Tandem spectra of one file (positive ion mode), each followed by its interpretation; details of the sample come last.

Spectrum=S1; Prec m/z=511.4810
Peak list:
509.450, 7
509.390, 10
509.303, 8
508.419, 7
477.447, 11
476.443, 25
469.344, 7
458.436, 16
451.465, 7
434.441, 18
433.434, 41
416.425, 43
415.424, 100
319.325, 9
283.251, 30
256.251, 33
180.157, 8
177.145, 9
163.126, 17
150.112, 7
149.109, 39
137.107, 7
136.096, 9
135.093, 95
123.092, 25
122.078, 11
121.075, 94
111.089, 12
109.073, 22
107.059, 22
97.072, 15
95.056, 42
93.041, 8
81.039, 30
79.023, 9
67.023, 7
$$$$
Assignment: Precursor loses H2O + NH3 to 476.443, C6H6 to 433.434. By mass alone: 137.107 C8H13N2+, 123.092 C7H11N2+. Observed at 7.5 min.

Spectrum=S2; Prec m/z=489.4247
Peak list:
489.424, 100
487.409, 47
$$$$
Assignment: Candidate ion formulas, none certain: C31H57N2S+ (score 0.61, explains 68%). Top candidate: [M+H]+ of C31H56N2S. Observed at 7.6 min.

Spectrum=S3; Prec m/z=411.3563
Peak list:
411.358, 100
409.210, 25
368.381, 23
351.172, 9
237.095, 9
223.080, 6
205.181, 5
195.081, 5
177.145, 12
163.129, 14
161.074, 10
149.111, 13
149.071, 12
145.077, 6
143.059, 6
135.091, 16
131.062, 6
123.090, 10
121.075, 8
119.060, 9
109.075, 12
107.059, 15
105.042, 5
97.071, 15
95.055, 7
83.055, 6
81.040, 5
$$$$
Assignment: By mass alone: 135.091 C8H11N2+, 119.060 C7H7N2+. Observed at 7.8 min.

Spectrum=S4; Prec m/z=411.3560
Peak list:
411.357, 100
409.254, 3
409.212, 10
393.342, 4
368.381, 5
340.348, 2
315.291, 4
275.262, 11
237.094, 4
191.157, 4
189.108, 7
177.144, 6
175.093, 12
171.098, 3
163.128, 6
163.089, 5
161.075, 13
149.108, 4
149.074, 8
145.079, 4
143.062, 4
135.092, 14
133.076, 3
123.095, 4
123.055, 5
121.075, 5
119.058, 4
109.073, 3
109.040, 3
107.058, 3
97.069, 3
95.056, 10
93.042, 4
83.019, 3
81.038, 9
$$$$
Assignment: By mass alone: 135.092 C8H11N2+, 109.040 C5H5N2O+. Observed at 7.8 min.

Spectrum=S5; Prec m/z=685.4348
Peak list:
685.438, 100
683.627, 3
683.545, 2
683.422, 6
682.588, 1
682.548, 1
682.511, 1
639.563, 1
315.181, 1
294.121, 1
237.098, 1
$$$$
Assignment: Ion formula probably C42H63NaO4P+. This ion alone may not settle the call. Observed at 8.2 min.

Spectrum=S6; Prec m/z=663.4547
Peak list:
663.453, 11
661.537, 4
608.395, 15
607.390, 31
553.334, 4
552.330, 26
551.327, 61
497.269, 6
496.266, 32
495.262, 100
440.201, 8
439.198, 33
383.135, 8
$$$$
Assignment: The ion is C42H64O4P+. A better scan would help confirm this. Observed at 8.3 min.

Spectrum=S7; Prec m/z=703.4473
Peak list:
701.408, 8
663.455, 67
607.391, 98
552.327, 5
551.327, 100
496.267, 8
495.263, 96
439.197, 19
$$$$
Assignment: Ion formula probably C42H65NaO5P+. (p = 0.87). Observed at 8.4 min.
Assigned peaks: 663.455: C42H64O4P+ loss of HNaO; 607.391: C38H56O4P+ loss of C4H9NaO; 495.263: C28H41NaO4P+

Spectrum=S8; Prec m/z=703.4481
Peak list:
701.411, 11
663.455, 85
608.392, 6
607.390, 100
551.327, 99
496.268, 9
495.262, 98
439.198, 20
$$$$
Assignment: Ion formula probably C42H65NaO5P+. (p = 0.87). Observed at 8.5 min.
Assigned peaks: 663.455: C42H64O4P+ loss of HNaO; 495.262: C28H41NaO4P+

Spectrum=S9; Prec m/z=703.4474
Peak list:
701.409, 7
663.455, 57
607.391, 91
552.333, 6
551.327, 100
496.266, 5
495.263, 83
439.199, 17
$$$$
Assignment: Ion formula probably C42H65NaO5P+. (p = 0.87). Observed at 8.5 min.
Assigned peaks: 663.455: C42H64O4P+ loss of HNaO; 607.391: C38H56O4P+ loss of C4H9NaO; 551.327: C32H49NaO4P+; 495.263: C28H41NaO4P+

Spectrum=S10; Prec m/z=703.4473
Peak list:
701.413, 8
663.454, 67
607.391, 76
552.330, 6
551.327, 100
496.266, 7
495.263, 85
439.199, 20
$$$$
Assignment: Ion formula probably C42H65NaO5P+. (p = 0.87). Observed at 8.5 min.
Assigned peaks: 663.454: C42H64O4P+ loss of HNaO; 607.391: C38H56O4P+ loss of C4H9NaO; 495.263: C28H41NaO4P+

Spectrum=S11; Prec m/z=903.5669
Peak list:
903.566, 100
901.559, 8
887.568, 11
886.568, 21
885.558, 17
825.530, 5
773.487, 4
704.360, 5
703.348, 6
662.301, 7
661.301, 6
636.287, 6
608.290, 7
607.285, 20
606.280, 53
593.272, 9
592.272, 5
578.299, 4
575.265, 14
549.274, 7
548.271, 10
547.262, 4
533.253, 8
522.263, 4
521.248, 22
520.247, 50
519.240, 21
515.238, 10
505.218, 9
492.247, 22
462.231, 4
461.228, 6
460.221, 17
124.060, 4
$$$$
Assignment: Ion formula probably C55H75N4O7+. A better scan would help confirm this. Observed at 8.7 min.

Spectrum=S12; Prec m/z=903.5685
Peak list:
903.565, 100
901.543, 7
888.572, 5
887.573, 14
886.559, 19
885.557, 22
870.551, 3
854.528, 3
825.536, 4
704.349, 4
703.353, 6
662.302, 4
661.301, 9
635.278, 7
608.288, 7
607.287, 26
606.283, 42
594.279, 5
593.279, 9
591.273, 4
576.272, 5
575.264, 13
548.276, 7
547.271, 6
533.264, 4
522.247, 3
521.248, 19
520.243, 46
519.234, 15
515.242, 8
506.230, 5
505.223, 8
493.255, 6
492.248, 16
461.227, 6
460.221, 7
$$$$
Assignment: Ion formula probably C55H75N4O7+. This spectrum alone may not be enough to confirm it. (p = 0.53). Observed at 8.7 min.
Assigned peaks: 903.565: precursor; 886.559: C55H74N4O6+•; 661.301: C39H41N4O6+; 606.283: C36H38N4O5+•; 593.279: C37H39NO6+•; 576.272: C32H38N3O7+; 575.264: C35H35N4O4+; 548.276: C31H38N3O6+; 533.264: C31H37N2O6+; 520.243: C29H34N3O6+; 515.242: C32H35O6+; 492.248: C28H34N3O5+; 460.221: C24H32N2O7+•

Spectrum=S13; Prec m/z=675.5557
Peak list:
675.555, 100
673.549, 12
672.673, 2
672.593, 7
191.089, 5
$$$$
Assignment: Likely inorganic or metal-containing ion. (p = 0.65). Observed at 8.8 min.

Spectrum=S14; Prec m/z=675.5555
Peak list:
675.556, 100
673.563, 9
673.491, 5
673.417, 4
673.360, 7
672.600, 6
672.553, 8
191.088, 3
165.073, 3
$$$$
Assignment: Likely inorganic or metal-containing ion. A better scan would help confirm this. (p = 0.77). Observed at 8.9 min.

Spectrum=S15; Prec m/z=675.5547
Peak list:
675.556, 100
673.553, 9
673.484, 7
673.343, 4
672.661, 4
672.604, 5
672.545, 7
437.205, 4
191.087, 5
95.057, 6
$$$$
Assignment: Likely inorganic or metal-containing ion. A better scan would help confirm this. (p = 0.78). Observed at 8.9 min.

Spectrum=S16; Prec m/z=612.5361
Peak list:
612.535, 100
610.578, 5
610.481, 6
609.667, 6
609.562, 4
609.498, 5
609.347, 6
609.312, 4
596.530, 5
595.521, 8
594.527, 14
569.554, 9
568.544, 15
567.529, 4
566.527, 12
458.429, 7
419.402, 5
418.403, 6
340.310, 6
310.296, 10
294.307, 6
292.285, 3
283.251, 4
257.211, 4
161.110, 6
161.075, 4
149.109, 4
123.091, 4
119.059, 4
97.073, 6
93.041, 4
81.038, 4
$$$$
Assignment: Ion formula probably C40H70NO3+. Observed at 9.0 min.

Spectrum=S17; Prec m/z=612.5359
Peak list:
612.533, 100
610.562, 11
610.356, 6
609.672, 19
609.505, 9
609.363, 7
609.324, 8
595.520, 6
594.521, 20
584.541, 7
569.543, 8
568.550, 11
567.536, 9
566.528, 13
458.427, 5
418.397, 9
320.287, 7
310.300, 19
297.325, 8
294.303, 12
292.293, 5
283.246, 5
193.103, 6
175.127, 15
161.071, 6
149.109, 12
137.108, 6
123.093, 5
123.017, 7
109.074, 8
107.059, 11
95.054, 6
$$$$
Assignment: Precursor loses CO to 584.541, CH2O2 to 566.528. Observed at 9.0 min.

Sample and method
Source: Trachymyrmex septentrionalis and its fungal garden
Mass spectrometer: impact HD
Run details: extract: dichloromethane:methanol 2:1; latitude and longitude as deposited: 39.78 N, 74.63 W; material: fungus garden
Title: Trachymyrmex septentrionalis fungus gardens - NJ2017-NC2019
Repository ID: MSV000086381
